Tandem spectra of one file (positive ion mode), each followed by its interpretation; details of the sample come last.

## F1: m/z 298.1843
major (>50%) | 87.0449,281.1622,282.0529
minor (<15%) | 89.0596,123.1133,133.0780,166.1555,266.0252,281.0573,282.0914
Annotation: Ion formula probably C12H28NO7+. This ion alone may not settle the call. Confidence 0.64. Observed at 726 s.

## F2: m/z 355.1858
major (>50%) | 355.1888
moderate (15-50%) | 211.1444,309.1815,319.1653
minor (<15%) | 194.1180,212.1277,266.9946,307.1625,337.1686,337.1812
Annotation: Main product ions: 337.1812 C17H25N2O5+, 319.1653 C17H23N2O4+, 309.1815 C16H25N2O4+, 212.1277 C11H18NO3+, 211.1444 C11H19N2O2+, 194.1180 C11H16NO2+. C17H27N2O6+; most likely C17H26N2O6 as [M+H]+. No structure assigned. Confidence 0.84. Observed at 730 s.
Candidates for C17H26N2O6 [M+H]+, with the chance of each: CC(C)CC1C(=O)N2CCCC2C2(O)OC(C(=O)O)(C(C)C)C(=O)N12, p=0.18; not listed, p=0.82

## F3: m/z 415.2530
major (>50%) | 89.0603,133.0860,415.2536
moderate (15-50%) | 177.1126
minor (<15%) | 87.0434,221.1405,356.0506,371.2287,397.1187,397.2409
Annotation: Peaks explained: 397.2409 C18H37O9+, 371.2287 C16H35O9+, 221.1405 C10H21O5+, 177.1126 C8H17O4+, 133.0860 C6H13O3+, 89.0603 C4H9O2+. [M+H]+ of C18H38O10, probably Nonaethylene glycol, OCCOCCOCCOCCOCCOCCOCCOCCOCCO. Likely class: Organooxygen compounds. Confidence 0.83. Observed at 734 s.
Candidates for C18H38O10 [M+H]+, with the chance of each: Nonaethylene glycol, OCCOCCOCCOCCOCCOCCOCCOCCOCCO, p=0.83; not listed, p=0.17

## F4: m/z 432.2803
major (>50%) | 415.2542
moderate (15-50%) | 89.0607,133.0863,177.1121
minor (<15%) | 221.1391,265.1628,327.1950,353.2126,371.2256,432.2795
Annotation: [M+NH4]+ of C18H38O10, probably Nonaethylene glycol, OCCOCCOCCOCCOCCOCCOCCOCCOCCO. Likely class: Organooxygen compounds. Confidence 0.86. Observed at 734 s.
Candidates for C18H38O10 [M+NH4]+, with the chance of each: Nonaethylene glycol, OCCOCCOCCOCCOCCOCCOCCOCCOCCO, p=0.86; not listed, p=0.14

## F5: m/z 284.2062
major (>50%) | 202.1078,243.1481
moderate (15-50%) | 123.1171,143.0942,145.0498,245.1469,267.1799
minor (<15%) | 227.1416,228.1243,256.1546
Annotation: Composition C12H30NO6+; not identified further. A better scan would help confirm this. Observed at 740 s.

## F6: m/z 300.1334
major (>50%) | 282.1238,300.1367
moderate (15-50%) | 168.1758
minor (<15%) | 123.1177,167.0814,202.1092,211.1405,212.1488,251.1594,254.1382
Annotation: C16H18N3O3+; most likely C16H17N3O3 as [M+H]+. No structure assigned. A better scan would help confirm this. Confidence 0.79. Observed at 752 s.

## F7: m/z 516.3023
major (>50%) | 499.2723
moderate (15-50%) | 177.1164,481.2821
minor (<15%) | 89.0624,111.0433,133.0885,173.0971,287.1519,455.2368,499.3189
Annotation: Ion formula probably C22H46NO12+. A better scan would help confirm this. Confidence 0.85. Observed at 752 s.

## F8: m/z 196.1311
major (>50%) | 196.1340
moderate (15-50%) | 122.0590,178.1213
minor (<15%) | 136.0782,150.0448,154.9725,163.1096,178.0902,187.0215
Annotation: Assigned ions: 178.1213 C9H17NNaO+, 122.0590 C5H9NNaO+. Ion formula probably C9H19NNaO2+. Confidence 0.57. Observed at 756 s.

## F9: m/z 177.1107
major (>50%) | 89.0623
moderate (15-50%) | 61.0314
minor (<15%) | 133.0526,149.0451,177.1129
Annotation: Ion formula probably C8H17O4+. Much of the strong signal is not assigned to this ion. Observed at 759 s.

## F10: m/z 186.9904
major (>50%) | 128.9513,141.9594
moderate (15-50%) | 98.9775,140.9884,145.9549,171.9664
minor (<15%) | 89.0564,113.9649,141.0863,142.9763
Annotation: Reads as inorganic or metal-containing ion. Confidence 0.80. Observed at 759 s.

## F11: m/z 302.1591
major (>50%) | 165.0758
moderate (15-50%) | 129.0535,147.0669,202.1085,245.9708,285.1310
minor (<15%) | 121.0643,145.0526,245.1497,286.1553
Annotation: Composition C14H24NO6+; not identified further. A better scan would help confirm this. Confidence 0.94. Observed at 759 s.

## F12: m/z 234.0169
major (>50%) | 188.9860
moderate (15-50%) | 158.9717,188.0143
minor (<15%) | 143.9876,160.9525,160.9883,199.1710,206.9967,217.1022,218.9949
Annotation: Reads as inorganic or metal-containing ion. Confidence 0.80. Observed at 760 s.

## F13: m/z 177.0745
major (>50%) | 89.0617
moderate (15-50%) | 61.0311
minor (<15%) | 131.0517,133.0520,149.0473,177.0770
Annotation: C7H13O5+; most likely C7H12O5 as [M+H]+. No structure assigned. Confidence 0.76. Observed at 762 s.

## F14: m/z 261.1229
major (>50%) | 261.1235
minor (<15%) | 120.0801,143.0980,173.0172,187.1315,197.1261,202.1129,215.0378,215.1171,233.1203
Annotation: Fragment formulas: 215.1171 C13H15N2O+, 120.0801 C8H10N+. Ion formula probably C14H17N2O3+. Observed at 762 s.

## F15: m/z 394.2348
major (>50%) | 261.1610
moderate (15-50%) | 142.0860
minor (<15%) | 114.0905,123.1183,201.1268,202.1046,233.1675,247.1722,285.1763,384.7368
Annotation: C20H32N3O5+; most likely C20H31N3O5 as [M+H]+. No structure assigned. A better scan would help confirm this. Confidence 0.74. Observed at 763 s.

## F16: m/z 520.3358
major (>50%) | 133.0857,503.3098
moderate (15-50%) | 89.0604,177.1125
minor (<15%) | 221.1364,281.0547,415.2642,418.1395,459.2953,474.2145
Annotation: Fragments: 503.3098 C22H47O12+, 177.1125 C8H17O4+, 133.0857 C6H13O3+, 89.0604 C4H9O2+. [M+NH4]+ of C22H46O12, probably undecaethylene glycol, OCCOCCOCCOCCOCCOCCOCCOCCOCCOCCOCCO. Likely class: Organooxygen compounds. Confidence 0.72. Observed at 770 s.
Candidates for C22H46O12 [M+NH4]+, with the chance of each: undecaethylene glycol, OCCOCCOCCOCCOCCOCCOCCOCCOCCOCCOCCO, p=0.72; not listed, p=0.28

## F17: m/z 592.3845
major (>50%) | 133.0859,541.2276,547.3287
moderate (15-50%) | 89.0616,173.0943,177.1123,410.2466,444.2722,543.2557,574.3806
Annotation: Ion formula probably C26H58NO13+. A better scan would help confirm this. Observed at 784 s.

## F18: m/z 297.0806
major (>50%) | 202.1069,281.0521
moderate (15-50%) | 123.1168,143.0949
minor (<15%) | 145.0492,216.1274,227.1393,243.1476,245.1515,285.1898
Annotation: Probably not a sample metabolite as such: magnesium adduct ion, MgC12H17O7+. Confidence 0.52. Observed at 787 s.

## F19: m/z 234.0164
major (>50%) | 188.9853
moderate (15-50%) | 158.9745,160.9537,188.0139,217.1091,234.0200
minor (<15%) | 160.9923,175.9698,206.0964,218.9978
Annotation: Reads as inorganic or metal-containing ion. A better scan would help confirm this. Confidence 0.73. Observed at 788 s.

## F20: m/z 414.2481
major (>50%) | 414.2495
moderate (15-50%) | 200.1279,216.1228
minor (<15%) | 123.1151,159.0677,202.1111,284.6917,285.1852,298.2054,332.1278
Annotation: Main product ions: 298.2054 C16H28NO4+, 285.1852 C19H25O2+, 216.1228 C10H18NO4+, 200.1279 C10H18NO3+. Ion formula probably C21H36NO7+. Confidence 0.64. Observed at 788 s.

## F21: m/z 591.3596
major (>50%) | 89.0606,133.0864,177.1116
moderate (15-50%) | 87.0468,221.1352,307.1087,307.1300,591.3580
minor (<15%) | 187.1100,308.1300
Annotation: Fragment formulas: 221.1352 C17H17+, 177.1116 C8H17O4+, 133.0864 C6H13O3+, 89.0606 C4H9O2+. [M+H]+ of C26H54O14, probably HO-PEG13-OH, OCCOCCOCCOCCOCCOCCOCCOCCOCCOCCOCCOCCOCCO. Likely class: Organooxygen compounds. Confidence 0.88. Observed at 797 s.
Candidates for C26H54O14 [M+H]+, with the chance of each: HO-PEG13-OH, OCCOCCOCCOCCOCCOCCOCCOCCOCCOCCOCCOCCOCCO, p=0.88; not listed, p=0.12

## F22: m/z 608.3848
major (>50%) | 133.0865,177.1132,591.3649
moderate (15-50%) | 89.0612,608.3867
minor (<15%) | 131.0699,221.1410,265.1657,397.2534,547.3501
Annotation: Fragment formulas: 591.3649 C26H55O14+, 265.1657 C12H25O6+, 221.1410 C10H21O5+, 177.1132 C8H17O4+, 133.0865 C6H13O3+, 89.0612 C4H9O2+. [M+NH4]+ of C26H54O14, probably HO-PEG13-OH, OCCOCCOCCOCCOCCOCCOCCOCCOCCOCCOCCOCCOCCO. Likely class: Organooxygen compounds. Confidence 0.83. Observed at 797 s.
Candidates for C26H54O14 [M+NH4]+, with the chance of each: HO-PEG13-OH, OCCOCCOCCOCCOCCOCCOCCOCCOCCOCCOCCOCCOCCO, p=0.83; not listed, p=0.17

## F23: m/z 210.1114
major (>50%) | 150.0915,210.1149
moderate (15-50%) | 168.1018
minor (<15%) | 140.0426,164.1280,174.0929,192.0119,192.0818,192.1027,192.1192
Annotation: Fragments: 192.1027 C11H14NO2+, 174.0929 C11H12NO+, 168.1018 C9H14NO2+, 150.0915 C9H12NO+. C11H16NO3+; most likely C11H15NO3 as [M+H]+. No structure assigned. Confidence 0.79. Observed at 798 s.

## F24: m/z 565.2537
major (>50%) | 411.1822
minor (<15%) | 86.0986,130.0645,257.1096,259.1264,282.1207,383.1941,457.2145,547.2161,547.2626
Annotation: Main product ions: 383.1941 C22H27N2O4+, 282.1207 C11H16N5O4+, 259.1264 C18H15N2+, 257.1096 C18H13N2+. Ion formula probably C32H33N6O4+. Confidence 0.58. Observed at 801 s.
Candidates for C32H32N6O4 [M+H]+, with the chance of each: O=C1NC(Cc2cn(C34CC5C(=O)N6CCCC6C(=O)N5C3Nc3ccccc34)c3ccccc23)C(=O)N2CCCC12 (in silico), p=0.11; Iso-naseseazine B, O=C1NC(Cc2c[nH]c3cc(C45CC6C(=O)N7CCCC7C(=O)N6C4Nc4ccccc45)ccc23)C(=O)N2CCCC12, p=0.08; not listed, p=0.81

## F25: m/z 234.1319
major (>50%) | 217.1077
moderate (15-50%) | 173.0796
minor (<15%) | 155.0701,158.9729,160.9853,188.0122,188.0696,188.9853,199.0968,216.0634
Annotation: [M+NH4]+ of C10H16O5, probably Lactone G (AA-DEG), O=C1CCCCC(=O)OCCOCCO1. Confidence 0.90. Observed at 802 s.
Candidates for C10H16O5 [M+NH4]+, with the chance of each: Lactone G (AA-DEG), O=C1CCCCC(=O)OCCOCCO1, p=0.90; not listed, p=0.10

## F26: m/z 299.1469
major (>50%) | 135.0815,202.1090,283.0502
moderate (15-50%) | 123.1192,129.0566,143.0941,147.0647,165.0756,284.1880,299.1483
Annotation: Composition C15H23O6+; not identified further. A better scan would help confirm this. Observed at 804 s.

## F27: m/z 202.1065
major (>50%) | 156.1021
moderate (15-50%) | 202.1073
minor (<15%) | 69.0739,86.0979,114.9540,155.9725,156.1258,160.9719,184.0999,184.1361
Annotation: Ion formula probably C9H16NO4+. A better scan would help confirm this. Confidence 0.78. Observed at 812 s.

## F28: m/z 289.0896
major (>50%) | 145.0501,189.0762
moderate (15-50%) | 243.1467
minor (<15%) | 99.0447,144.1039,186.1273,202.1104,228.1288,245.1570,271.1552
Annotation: Ion formula probably C12H17O8+. This ion alone may not settle the call. Confidence 0.86. Observed at 813 s.

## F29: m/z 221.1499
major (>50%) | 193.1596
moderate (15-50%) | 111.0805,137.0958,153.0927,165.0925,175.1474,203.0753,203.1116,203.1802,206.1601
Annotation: Ion formula probably C12H22NaO2+. This ion alone may not settle the call. Confidence 0.84. Observed at 814 s.

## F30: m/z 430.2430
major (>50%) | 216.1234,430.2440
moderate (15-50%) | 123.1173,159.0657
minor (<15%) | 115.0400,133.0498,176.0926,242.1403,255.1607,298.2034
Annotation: Assigned ions: 298.2034 C16H28NO4+, 242.1403 C12H20NO4+, 216.1234 C10H18NO4+, 176.0926 C7H14NO4+, 159.0657 C7H11O4+, 123.1173 C9H15+. [M+H]+ of C21H35NO8, probably COC(=O)CCC(=O)OCCN1C(C)(C)CC(OC(=O)CCC(=O)OC)CC1(C)C. Confidence 0.77. Observed at 814 s.
Candidates for C21H35NO8 [M+H]+, with the chance of each: COC(=O)CCC(=O)OCCN1C(C)(C)CC(OC(=O)CCC(=O)OC)CC1(C)C, p=0.77; not listed, p=0.23

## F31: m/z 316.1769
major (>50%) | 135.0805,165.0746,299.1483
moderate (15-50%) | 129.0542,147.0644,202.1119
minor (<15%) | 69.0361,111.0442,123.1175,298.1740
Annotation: Main product ions: 299.1483 C15H23O6+, 165.0746 C6H13O5+, 147.0644 C6H11O4+, 135.0805 C9H11O+, 129.0542 C6H9O3+, 123.1175 C9H15+. C15H26NO6+; most likely C15H22O6 as [M+NH4]+. No structure assigned. Confidence 0.85. Observed at 815 s.
Candidates for C15H22O6 [M+NH4]+, with the chance of each: Cc1ccc(C2OC(CO)C(O)C(C(O)CO)O2)cc1C, p=0.18; Cc1ccc(C2OCC(O)C(C(O)C(O)CO)O2)c(C)c1, p=0.05; not listed, p=0.77

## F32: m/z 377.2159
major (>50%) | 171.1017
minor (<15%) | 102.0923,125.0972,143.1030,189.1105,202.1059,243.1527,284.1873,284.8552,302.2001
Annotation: Composition C18H33O8+; not identified further. A better scan would help confirm this. Confidence 0.92. Observed at 821 s.

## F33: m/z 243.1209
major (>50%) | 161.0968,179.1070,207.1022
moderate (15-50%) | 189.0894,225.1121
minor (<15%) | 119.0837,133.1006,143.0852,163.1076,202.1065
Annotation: Fragment formulas: 225.1121 C12H17O4+, 207.1022 C12H15O3+, 179.1070 C11H15O2+, 161.0968 C11H13O+, 143.0852 C11H11+, 133.1006 C10H13+. C12H19O5+; most likely C12H18O5 as [M+H]+. No structure assigned. Confidence 0.80. Observed at 823 s.

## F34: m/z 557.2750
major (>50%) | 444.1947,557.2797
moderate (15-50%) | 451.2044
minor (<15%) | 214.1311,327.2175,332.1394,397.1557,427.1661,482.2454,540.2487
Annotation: Assigned ions: 540.2487 C24H38N5O7S+, 482.2454 C22H36N5O5S+, 214.1311 C8H16N5O2+. Ion formula probably C24H41N6O7S+. Likely class: Carboxylic acids and derivatives. Confidence 0.71. Observed at 823 s.

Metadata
Instrument: TripleTOF 5600
Run details: method: TripleTOF 5600+ positive, Phenyl-Hexyl nanoLC; run type: medium control; treatment: 1 M NaCl (optimal); material: culture medium
Dataset: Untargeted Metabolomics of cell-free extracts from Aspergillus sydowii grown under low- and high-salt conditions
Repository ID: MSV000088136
